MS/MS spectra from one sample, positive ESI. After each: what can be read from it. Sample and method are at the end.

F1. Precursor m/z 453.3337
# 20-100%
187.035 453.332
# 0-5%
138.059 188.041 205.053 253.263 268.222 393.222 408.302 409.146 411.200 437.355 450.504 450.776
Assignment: Best ion formula, uncertain: C30H45O3+. A better scan would help confirm this. It comes off at 9.2 min.

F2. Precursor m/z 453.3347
# 20-100%
187.037 [C9H8NaO3+] 453.332 [C28H46NaO3+ precursor]
# 5-20%
98.983 188.036
# 0-5%
116.078 200.160 205.047 207.058 268.204 359.173 433.395
Assignment: Best ion formula, uncertain: C28H46NaO3+. Confidence 0.58. It comes off at 9.2 min.
Structure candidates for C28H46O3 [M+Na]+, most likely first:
Cc1c(O)cc2c(c1C=O)OC(C)(CCCC(C)CCCC(C)CCCC(C)C)CC2, p=11%
Cc1cc(O)c(C=O)c2c1OC(C)(CCCC(C)CCCC(C)CCCC(C)C)CC2, p=10%
CC(=O)c1c(O)ccc2c1OC(C)(CCCC(C)CCCC(C)CCCC(C)C)CC2, p=6%
CC(=O)c1cc2c(cc1O)OC(C)(CCCC(C)CCCC(C)CCCC(C)C)CC2, p=4%
not listed, p=69%

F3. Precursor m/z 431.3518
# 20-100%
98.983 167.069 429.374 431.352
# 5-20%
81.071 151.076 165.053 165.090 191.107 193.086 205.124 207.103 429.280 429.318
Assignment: Best ion formula, uncertain: C28H47O3+. A better scan would help confirm this. It comes off at 9.2 min.

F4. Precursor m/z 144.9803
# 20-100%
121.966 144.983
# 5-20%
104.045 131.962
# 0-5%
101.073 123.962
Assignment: Reads as inorganic or metal-containing ion. Confidence 0.80. It comes off at 9.2 min.

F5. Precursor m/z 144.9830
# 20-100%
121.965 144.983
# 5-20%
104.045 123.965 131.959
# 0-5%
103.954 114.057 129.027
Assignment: Best ion formula, uncertain: C5H2N2NaS+. A better scan would help confirm this. Some main peaks are unassigned, so the spectrum may be mixed. It comes off at 9.3 min.

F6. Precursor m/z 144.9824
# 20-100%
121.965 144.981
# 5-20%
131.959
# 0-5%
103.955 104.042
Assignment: Reads as inorganic or metal-containing ion. Confidence 0.80. It comes off at 9.3 min.

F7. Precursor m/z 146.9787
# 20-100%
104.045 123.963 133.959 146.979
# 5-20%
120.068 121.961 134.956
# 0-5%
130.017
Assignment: Reads as inorganic or metal-containing ion. Confidence 0.80. It comes off at 9.3 min.

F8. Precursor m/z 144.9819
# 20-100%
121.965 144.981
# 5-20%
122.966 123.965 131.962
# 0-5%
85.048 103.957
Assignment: Reads as inorganic or metal-containing ion. Confidence 0.80. It comes off at 9.3 min.

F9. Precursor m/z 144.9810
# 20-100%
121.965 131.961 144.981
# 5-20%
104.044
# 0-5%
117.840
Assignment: Reads as inorganic or metal-containing ion. Confidence 0.80. It comes off at 9.3 min.

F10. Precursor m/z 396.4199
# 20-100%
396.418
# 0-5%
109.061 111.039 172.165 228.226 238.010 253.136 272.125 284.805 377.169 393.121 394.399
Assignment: Best ion formula, uncertain: C26H54NO+. A better scan would help confirm this. It comes off at 9.4 min.

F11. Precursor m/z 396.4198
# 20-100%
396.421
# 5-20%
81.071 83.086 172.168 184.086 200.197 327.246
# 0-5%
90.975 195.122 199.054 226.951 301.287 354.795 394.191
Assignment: Best ion formula, uncertain: C26H54NO+. It comes off at 9.4 min.

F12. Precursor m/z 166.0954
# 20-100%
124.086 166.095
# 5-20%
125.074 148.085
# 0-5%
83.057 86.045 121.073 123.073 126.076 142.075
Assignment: Low-mass fragments fit 124.086 C6H10N3+. Ranked ion formulas (unconfirmed): C6H13N3NaO+, score 0.10. It comes off at 9.4 min.

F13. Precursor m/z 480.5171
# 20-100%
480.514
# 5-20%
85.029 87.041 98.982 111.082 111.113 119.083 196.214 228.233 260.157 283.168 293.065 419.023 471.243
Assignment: Best ion formula, uncertain: C32H66NO+. A better scan would help confirm this. It comes off at 9.4 min.

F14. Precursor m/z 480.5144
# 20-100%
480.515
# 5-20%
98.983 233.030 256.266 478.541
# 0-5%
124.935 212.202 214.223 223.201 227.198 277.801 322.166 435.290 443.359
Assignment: Best ion formula, uncertain: C32H66NO+. A better scan would help confirm this. It comes off at 9.5 min.

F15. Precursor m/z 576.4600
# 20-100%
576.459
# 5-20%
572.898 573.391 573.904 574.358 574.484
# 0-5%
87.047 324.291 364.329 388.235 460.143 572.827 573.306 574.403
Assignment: Best ion formula, uncertain: C33H63NNaO5+. Another ion of the same compound would help confirm this. It comes off at 9.5 min.

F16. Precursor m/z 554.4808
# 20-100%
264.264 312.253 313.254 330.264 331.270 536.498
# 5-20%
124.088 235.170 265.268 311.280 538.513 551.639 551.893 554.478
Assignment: Best ion formula, uncertain: C33H64NO5+. A better scan would help confirm this. It comes off at 9.5 min.

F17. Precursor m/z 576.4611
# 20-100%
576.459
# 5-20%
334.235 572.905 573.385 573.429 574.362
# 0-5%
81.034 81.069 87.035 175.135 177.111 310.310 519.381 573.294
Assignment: Best ion formula, uncertain: C33H63NNaO5+. Another ion of the same compound would help confirm this. It comes off at 9.5 min.

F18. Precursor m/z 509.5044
# 20-100%
254.247 [C16H32NO+] 282.280 [C18H36NO+] 509.507 [C32H65N2O2+ precursor]
# 5-20%
253.269 255.252 256.266 271.275 [C16H35N2O+] 272.278 281.289 283.167 283.279 299.299 506.531 507.273
Assignment: Best ion formula, uncertain: C32H65N2O2+. A better scan would help confirm this. Confidence 0.78. It comes off at 9.7 min.
Structure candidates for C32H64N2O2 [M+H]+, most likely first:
N-[2-(tetradecanoylamino)ethyl]hexadecanamide, CCCCCCCCCCCCCCCC(=O)NCCNC(=O)CCCCCCCCCCCCC, p=9%
N-[4-(tetradecanoylamino)butyl]tetradecanamide, CCCCCCCCCCCCCC(=O)NCCCCNC(=O)CCCCCCCCCCCCC, p=3%
not listed, p=88%

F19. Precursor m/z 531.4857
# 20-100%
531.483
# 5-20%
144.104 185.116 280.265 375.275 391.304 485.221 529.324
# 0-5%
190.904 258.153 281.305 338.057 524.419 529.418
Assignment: Best ion formula, uncertain: C32H64N2NaO2+. Another ion of the same compound would help confirm this. It comes off at 9.7 min.

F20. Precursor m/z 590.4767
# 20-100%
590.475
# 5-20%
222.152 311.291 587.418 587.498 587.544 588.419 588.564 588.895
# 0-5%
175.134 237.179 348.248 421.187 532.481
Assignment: Best ion formula, uncertain: C36H64NO5+. A better scan would help confirm this. It comes off at 9.7 min.

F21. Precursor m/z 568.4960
# 20-100%
251.234 282.277 [C18H36NO+] 310.310 [C20H40NO+] 312.306 326.269 [C19H36NO3+] 344.277 [C19H38NO4+] 565.577
# 5-20%
284.284 311.318 327.277 509.595 565.394 566.506 566.579
Assignment: C34H66NO5+; most likely C34H65NO5 as [M+H]+. No structure assigned. A better scan would help confirm this. Confidence 0.87. It comes off at 9.7 min.
Structure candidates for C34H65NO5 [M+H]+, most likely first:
CC(C)CCCCCCCCCCCC(=O)OC(CCCCCCCCCCCC(C)C)CC(=O)NCC(=O)O, p=35%
not listed, p=65%

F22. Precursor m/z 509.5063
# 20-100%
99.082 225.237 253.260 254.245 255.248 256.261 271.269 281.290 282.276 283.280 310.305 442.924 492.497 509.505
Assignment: Best ion formula, uncertain: C32H65N2O2+. A better scan would help confirm this. It comes off at 9.7 min.

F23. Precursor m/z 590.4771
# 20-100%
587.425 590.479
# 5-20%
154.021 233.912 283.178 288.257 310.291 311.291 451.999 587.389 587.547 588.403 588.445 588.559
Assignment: Best ion formula, uncertain: C36H64NO5+. A better scan would help confirm this. It comes off at 9.7 min.

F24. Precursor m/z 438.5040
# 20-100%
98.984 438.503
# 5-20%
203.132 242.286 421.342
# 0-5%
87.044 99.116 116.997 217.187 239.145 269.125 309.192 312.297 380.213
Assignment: Reads as inorganic or metal-containing ion. A better scan would help confirm this. Confidence 0.53. It comes off at 9.8 min.

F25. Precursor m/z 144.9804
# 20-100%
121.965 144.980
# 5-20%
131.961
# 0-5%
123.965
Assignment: Reads as inorganic or metal-containing ion. Confidence 0.80. It comes off at 9.8 min.

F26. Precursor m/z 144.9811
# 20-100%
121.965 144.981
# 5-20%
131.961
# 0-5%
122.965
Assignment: Reads as inorganic or metal-containing ion. Confidence 0.80. It comes off at 9.9 min.

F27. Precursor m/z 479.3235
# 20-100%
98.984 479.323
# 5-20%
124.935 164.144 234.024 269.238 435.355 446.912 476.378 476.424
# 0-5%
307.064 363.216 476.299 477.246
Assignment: Low-mass fragments fit 164.144 C11H18N+. It comes off at 9.9 min.

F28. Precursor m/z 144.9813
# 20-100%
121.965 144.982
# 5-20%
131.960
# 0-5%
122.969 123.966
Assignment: Reads as inorganic or metal-containing ion. Confidence 0.80. It comes off at 10.0 min.

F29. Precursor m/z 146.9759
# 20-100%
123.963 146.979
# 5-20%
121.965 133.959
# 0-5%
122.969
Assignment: Reads as inorganic or metal-containing ion. Confidence 0.80. It comes off at 10.1 min.

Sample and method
Organism or sample type: Homo sapiens
MS platform: maXis
Study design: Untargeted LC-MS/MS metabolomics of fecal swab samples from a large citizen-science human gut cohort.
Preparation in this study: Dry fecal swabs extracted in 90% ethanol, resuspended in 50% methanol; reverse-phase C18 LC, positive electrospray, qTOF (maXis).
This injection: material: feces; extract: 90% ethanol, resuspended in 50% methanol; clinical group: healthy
Study: AmericanGut3K dataset
Tags: Fecal
